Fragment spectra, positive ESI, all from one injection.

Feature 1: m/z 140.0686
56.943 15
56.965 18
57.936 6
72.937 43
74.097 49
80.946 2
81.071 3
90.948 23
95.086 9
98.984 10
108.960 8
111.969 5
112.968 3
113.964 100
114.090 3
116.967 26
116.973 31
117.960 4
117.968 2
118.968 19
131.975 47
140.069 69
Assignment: No confident formula. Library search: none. RT = 3.4 min

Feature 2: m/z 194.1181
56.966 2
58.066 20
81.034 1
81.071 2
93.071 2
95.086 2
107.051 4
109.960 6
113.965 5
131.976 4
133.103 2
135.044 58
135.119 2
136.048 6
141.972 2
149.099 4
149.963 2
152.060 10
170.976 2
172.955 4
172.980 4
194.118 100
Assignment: C11H16NO2+; most likely C11H15NO2 as [M+H]+. No structure assigned. RT = 3.4 min.
Assigned peaks: 194.118 = precursor; 135.044 = C8H7O2+; 58.066 = C3H8N+

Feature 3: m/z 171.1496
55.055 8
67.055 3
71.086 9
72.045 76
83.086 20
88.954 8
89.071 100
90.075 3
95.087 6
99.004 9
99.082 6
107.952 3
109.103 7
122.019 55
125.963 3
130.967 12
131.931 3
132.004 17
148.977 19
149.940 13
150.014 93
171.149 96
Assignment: The ion is C9H19N2O+. This scan alone may not settle the call. RT = 3.5 min

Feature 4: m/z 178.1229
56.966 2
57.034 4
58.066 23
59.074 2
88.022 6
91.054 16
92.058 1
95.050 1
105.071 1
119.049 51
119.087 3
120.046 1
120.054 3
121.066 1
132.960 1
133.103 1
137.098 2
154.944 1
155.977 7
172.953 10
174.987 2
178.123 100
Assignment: C11H16NO+; most likely C11H15NO as [M+H]+. No structure assigned. This scan alone may not settle the call. RT = 3.5 min.
Assigned peaks: 178.123 = precursor; 119.049 = C8H7O+; 91.054 = C7H7+; 58.066 = C3H8N+; 57.034 = C3H5O+

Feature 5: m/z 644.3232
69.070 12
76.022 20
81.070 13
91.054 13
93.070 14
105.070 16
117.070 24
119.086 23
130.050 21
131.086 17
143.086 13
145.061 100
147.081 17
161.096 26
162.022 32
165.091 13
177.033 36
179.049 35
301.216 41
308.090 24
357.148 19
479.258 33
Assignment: C30H50N3O10S+; most likely C30H49N3O10S as [M+H]+. No structure assigned. RT = 3.6 min.
Assigned peaks: 301.216 = C20H29O2+; 165.091 = C10H13O2+; 162.022 = C5H8NO3S+; 161.096 = C11H13O+; 147.081 = C10H11O+; 145.061 = C5H9N2O3+; 143.086 = C11H11+; 131.086 = C10H11+; 130.050 = C5H8NO3+; 119.086 = C9H11+; 117.070 = C9H9+; 105.070 = C8H9+; 93.070 = C7H9+; 91.054 = C7H7+; 81.070 = C6H9+; 76.022 = C2H6NS+; 69.070 = C5H9+
Candidates for C30H49N3O10S [M+H]+, with the chance of each: CCCCCC=CCC(O)C(C=CC(O)CC=CCCCC(=O)O)SCC(NC(=O)CCC(N)C(=O)O)C(=O)NCC(=O)O 42%; hepoxilin A3-C (14R), CCCCCC(O)C(C=CC(O)CC=CCC=CCCCC(=O)O)SCC(NC(=O)CCC(N)C(=O)O)C(=O)NCC(=O)O 4%; S-(Prostaglanding A1)-glutathione, CCCCCC(O)C=CC1C(SCC(NC(=O)CCC(N)C(=O)O)C(=O)NCC(=O)O)CC(=O)C1CCCCCCC(=O)O 4%; 11,12-dihydro-(12R)-hydroxyleukotriene C4, CCCCCC=CCC(O)CC=CC=CC(SCC(NC(=O)CCC(N)C(=O)O)C(=O)NCC(=O)O)C(O)CCCC(=O)O 4%; none of these 46%

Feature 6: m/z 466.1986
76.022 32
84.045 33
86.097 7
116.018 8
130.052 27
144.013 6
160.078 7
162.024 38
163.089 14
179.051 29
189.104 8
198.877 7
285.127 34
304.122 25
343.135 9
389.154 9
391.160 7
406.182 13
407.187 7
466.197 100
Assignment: Tentative composition C25H28N3O6+. This scan alone may not settle the call. RT = 3.5 min

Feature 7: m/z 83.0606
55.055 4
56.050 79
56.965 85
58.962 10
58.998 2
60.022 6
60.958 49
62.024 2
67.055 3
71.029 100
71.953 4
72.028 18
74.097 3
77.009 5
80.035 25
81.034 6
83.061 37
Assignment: Tentative composition C4H7N2+. The call may need more than this one scan. Some main peaks are unassigned, so the spectrum may be mixed. RT = 3.3 min

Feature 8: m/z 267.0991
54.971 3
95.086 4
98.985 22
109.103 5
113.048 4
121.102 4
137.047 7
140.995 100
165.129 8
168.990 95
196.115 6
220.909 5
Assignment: C12H20KO4+; most likely C12H20O4 as [M+K]+. No structure assigned. This ion alone may not settle the call. RT = 3.4 min.
Assigned peaks: 168.990 = C5H6KO4+; 140.995 = C4H6KO3+; 98.985 = C2H4KO2+; 95.086 = C7H11+

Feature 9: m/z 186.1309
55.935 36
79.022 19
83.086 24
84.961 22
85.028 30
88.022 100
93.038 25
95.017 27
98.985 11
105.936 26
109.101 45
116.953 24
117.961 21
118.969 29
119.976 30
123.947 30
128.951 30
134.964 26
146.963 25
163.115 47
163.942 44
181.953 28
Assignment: Tentative composition C10H20NS+. Some main peaks are unassigned, so the spectrum may be mixed. RT = 3.7 min

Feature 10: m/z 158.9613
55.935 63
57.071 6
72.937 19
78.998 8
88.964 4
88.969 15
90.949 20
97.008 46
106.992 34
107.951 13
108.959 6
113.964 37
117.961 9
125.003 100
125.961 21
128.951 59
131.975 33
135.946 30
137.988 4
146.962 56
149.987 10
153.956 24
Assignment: Likely inorganic or metal-containing ion. RT = 3.5 min

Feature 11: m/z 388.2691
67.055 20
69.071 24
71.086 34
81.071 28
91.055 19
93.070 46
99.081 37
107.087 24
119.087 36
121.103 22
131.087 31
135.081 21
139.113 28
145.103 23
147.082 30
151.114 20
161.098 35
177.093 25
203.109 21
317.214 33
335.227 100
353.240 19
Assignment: The ion is C20H38NO6+. This scan alone may not settle the call. RT = 3.7 min

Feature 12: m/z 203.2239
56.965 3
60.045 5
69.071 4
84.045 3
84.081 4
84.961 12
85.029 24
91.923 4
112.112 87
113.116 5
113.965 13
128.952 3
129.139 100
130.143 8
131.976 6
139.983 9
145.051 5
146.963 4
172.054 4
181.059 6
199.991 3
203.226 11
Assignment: [M+H]+ of C10H26N4, probably Spermine, NCCCNCCCCNCCCN. Some main peaks are unassigned, so the spectrum may be mixed. RT = 3.3 min

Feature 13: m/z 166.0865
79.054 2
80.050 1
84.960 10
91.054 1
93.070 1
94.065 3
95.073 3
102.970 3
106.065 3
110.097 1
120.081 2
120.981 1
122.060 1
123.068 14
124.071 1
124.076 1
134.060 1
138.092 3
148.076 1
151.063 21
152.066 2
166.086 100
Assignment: C9H12NO2+; most likely C9H11NO2 as [M+H]+. No structure assigned. RT = 3.5 min.
Assigned peaks: 166.086 = precursor; 151.063 = C8H9NO2+•; 138.092 = C8H12NO+; 134.060 = C8H8NO+; 124.076 = C7H10NO+; 123.068 = C7H9NO+•; 122.060 = C7H8NO+; 120.081 = C8H10N+; 110.097 = C7H12N+; 106.065 = C7H8N+; 94.065 = C6H8N+; 93.070 = C7H9+; 91.054 = C7H7+; 80.050 = C5H6N+; 79.054 = C6H7+

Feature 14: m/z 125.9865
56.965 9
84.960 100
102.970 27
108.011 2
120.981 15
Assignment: Likely calcium adduct ion: CaC3H4NO2+. RT = 3.7 min

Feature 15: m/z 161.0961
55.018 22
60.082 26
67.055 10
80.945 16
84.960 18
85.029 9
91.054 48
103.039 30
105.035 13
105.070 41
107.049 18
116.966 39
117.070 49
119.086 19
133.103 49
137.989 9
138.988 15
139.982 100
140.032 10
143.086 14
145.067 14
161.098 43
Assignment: The ion is C11H13O+. RT = 3.6 min

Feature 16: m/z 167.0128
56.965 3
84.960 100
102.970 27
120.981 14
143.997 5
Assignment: Likely inorganic or metal-containing ion. RT = 3.6 min

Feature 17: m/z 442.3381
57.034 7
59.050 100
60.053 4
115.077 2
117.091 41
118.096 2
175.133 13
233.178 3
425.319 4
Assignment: [M+NH4]+ of C21H44O8, probably PPG (7), CC(O)COC(C)COC(C)COC(C)COC(C)COC(C)COC(C)CO. RT = 3.6 min.
Assigned peaks: 175.133 = C9H19O3+; 117.091 = C6H13O2+; 59.050 = C3H7O+; 57.034 = C3H5O+
Candidates for C21H44O8 [M+NH4]+, with the chance of each: PPG (7), CC(O)COC(C)COC(C)COC(C)COC(C)COC(C)COC(C)CO 86%; CC(O)COCC(C)OCC(C)OCC(C)OCC(C)OCC(C)OCC(C)O 3%; none of these 11%

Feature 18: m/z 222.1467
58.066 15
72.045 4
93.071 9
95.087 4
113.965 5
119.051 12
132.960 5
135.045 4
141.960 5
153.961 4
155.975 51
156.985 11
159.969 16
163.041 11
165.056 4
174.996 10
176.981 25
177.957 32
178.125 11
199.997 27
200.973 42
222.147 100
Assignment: Tentative composition C11H21NNaO2+. This ion alone may not settle the call. Some main peaks are unassigned, so the spectrum may be mixed. RT = 3.3 min

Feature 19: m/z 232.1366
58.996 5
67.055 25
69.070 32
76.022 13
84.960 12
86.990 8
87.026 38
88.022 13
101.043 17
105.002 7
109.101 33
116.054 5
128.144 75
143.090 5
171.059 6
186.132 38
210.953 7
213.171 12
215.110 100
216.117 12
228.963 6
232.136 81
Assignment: Tentatively 2-heptyl-1,3-thiazolidine-4-carboxylic acid, CCCCCCCC1NC(C(=O)O)CS1 (C11H21NO2S, [M+H]+). RT = 3.4 min.
Assigned peaks: 232.136 = precursor; 215.110 = C11H19O2S+; 186.132 = C10H20NS+; 143.090 = C8H15S+; 128.144 = C8H18N+; 109.101 = C8H13+; 105.002 = C3H5O2S+; 88.022 = C3H6NS+; 87.026 = C4H7S+; 86.990 = C3H3OS+; 76.022 = C2H6NS+; 69.070 = C5H9+; 67.055 = C5H7+; 58.996 = C2H3S+
Candidates for C11H21NO2S [M+H]+, with the chance of each: 2-heptyl-1,3-thiazolidine-4-carboxylic acid, CCCCCCCC1NC(C(=O)O)CS1 56%; none of these 44%

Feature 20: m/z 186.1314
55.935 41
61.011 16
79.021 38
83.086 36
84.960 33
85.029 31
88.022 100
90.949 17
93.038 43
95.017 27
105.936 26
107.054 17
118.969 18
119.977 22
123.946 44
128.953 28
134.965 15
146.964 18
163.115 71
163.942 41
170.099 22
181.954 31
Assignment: Tentative composition C10H20NS+. Some main peaks are unassigned, so the spectrum may be mixed. RT = 3.3 min

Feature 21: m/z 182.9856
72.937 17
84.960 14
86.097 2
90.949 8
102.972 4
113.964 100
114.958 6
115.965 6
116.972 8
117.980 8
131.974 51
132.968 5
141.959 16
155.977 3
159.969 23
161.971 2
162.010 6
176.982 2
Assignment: Likely inorganic or metal-containing ion. RT = 3.7 min

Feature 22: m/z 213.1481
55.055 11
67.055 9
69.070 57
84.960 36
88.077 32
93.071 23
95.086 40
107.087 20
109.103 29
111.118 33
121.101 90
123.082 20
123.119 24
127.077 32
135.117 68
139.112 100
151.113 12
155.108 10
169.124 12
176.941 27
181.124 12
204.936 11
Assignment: Tentative composition C12H21O3+. The call may need more than this one scan. RT = 3.3 min.
Assigned peaks: 139.112 = C9H15O+; 135.117 = C10H15+; 121.101 = C9H13+; 107.087 = C8H11+; 95.086 = C7H11+; 93.071 = C7H9+; 69.070 = C5H9+; 67.055 = C5H7+; 55.055 = C4H7+

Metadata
Sample origin: Mus musculus
Acquired on: Q-Exactive
Preparation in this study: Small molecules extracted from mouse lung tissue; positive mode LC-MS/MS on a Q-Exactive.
Method: positive mode LC-MS/MS, Q-Exactive
Medium: high-fat diet
Material: lung tissue
Genotype: LDLR knockout
Study: Mouse Lung Tissue Extract
